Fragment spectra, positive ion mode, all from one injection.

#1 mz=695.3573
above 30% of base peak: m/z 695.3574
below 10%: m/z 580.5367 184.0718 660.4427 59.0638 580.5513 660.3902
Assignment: Best ion formula, uncertain: C35H57N2O8P2+. Another ion of the same compound would help confirm this. RT = 163 s

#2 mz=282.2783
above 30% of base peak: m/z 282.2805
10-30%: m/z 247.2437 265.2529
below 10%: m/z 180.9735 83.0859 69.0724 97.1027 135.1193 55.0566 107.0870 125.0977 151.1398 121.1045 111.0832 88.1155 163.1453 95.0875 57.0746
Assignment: The ion is C18H36NO+. RT = 163 s

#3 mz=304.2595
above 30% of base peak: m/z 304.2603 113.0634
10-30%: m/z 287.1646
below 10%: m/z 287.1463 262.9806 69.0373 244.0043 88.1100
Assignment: Best ion formula, uncertain: C18H35NNaO+. Another ion of the same compound would help confirm this. RT = 164 s

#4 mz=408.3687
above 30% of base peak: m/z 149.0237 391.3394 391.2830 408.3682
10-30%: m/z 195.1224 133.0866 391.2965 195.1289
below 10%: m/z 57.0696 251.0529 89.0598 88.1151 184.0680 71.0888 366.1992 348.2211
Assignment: By mass alone: 133.0866 C6H13O3+, 89.0598 C4H9O2+, 57.0696 C4H9+. Possible markers: 133.0866 (polyethylene glycol unit). RT = 164 s

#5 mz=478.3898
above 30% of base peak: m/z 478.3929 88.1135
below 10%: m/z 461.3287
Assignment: The ion is C29H52NO4+. This scan alone may not settle the call. RT = 167 s

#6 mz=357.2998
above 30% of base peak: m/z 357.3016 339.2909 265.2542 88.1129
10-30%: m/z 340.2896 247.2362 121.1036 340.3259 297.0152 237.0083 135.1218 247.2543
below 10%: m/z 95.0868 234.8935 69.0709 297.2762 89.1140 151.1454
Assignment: Ion C21H41O4+, likely [M+H]+ of C21H40O4; structure open. RT = 169 s

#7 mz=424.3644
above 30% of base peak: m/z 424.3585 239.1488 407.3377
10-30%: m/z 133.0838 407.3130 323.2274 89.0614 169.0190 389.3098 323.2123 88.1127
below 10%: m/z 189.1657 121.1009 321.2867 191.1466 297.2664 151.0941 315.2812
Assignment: Losses from the precursor: NH3 to 407.3377. By mass alone: 121.1009 C9H13+, 88.1127 C5H14N+. RT = 169 s

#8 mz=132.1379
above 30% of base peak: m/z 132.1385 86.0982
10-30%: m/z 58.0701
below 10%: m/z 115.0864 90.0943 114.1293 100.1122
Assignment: The ion is C7H18NO+. This scan alone may not settle the call. RT = 171 s

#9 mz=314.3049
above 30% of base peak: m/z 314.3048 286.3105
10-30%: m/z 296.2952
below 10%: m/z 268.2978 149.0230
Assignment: Best ion formula, uncertain: C19H40NO2+. This scan alone may not settle the call. Confidence 0.83. RT = 171 s

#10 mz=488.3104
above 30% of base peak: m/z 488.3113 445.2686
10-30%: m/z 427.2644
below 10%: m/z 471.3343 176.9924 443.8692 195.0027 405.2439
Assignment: Assigned ions: 445.2686 C21H43NaO6P+, 195.0027 C3H9NaO6P+, 176.9924 C3H7NaO5P+. Ion C23H48NNaO6P+, likely [M+Na]+ of C23H48NO6P; structure open. Likely class: Glycerophospholipids. Confidence 0.96. RT = 172 s

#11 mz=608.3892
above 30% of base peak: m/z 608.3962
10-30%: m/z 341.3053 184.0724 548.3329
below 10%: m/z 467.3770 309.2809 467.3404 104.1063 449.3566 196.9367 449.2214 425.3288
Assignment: Best ion formula, uncertain: C30H59NO9P+. This scan alone may not settle the call. Confidence 0.79. RT = 172 s

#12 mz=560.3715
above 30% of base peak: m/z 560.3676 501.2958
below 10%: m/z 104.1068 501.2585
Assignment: Ion C27H56NNaO7P+, likely [M+Na]+ of C27H56NO7P; structure open. Likely class: Glycerophospholipids. Confidence 0.96. RT = 174 s

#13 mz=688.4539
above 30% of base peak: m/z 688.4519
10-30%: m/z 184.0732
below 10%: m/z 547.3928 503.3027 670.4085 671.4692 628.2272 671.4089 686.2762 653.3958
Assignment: Probably PS 30:1, C36H68NO10P, as [M+H-H2O]+. Confidence 0.77. RT = 175 s

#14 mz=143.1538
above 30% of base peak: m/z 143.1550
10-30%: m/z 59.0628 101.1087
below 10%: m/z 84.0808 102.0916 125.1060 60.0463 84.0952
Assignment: Best ion formula, uncertain: C8H19N2+. This scan alone may not settle the call. RT = 176 s

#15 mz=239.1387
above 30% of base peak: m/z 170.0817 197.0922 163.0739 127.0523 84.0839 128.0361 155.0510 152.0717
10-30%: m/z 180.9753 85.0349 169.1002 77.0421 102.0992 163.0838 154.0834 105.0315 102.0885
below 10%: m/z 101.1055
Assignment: Losses from the precursor: C3H6 to 197.0922. By mass alone: 152.0717 C8H10NO2+. RT = 176 s

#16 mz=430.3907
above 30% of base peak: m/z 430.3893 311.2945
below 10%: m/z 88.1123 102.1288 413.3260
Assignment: Best ion formula, uncertain: C25H52NO4+. This scan alone may not settle the call. Confidence 0.70. RT = 176 s

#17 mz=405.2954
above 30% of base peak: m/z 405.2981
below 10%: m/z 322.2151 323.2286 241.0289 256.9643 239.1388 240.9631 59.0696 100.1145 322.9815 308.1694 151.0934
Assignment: Best ion formula, uncertain: C23H42NaO4+. Another ion of the same compound would help confirm this. RT = 179 s

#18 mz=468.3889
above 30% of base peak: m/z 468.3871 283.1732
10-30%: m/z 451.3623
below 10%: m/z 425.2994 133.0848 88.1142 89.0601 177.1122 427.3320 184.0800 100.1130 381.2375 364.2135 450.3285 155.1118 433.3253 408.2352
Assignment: Best ion formula, uncertain: C24H54NO7+. This spectrum alone may not be enough to confirm it. RT = 180 s

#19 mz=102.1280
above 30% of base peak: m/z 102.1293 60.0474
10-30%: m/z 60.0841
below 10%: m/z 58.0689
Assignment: Best ion formula, uncertain: C6H16N+. RT = 181 s

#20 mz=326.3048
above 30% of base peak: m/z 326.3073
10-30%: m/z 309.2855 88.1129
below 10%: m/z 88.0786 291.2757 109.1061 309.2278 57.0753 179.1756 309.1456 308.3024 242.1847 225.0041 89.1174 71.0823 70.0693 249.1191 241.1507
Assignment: Best ion formula, uncertain: C20H40NO2+. RT = 181 s

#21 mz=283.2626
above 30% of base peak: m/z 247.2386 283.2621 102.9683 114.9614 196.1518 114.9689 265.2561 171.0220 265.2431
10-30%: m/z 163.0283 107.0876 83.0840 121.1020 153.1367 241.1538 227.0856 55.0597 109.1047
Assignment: The ion is C18H35O2+. RT = 184 s

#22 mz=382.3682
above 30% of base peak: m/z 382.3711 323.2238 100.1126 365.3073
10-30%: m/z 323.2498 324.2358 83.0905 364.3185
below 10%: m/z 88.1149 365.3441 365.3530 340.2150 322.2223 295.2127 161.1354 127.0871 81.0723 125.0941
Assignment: Best ion formula, uncertain: C24H48NO2+. RT = 184 s

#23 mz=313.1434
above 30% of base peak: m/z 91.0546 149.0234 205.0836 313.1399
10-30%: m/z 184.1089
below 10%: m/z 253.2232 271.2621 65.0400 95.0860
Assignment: Likely Benzyl butyl phthalate, CCCCOC(=O)c1ccccc1C(=O)OCc1ccccc1 or a close isomer (C19H20O4, [M+H]+). Likely class: Benzene and substituted derivatives. Confidence 0.80. RT = 186 s.
Possible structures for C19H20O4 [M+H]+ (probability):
  Benzyl butyl phthalate, CCCCOC(=O)c1ccccc1C(=O)OCc1ccccc1: 44%
  none of these: 56%

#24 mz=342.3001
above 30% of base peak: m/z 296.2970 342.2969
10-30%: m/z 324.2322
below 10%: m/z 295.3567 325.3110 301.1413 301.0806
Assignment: Candidate ion formulas, none certain: C20H40NO3+ 0.65. If right, neutral C20H39NO3, [M+H]+. Losses from the precursor: CH2O2 to 296.2970. RT = 186 s

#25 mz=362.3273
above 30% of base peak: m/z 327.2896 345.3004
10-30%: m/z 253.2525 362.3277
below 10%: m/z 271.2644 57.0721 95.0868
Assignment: Probably MG 17:0, C20H40O4, as [M+NH4]+. Confidence 0.83. RT = 186 s

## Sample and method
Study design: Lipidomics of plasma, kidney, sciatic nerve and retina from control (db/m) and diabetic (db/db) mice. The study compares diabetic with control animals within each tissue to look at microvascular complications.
Sample metadata: run type: pooled QC
Title: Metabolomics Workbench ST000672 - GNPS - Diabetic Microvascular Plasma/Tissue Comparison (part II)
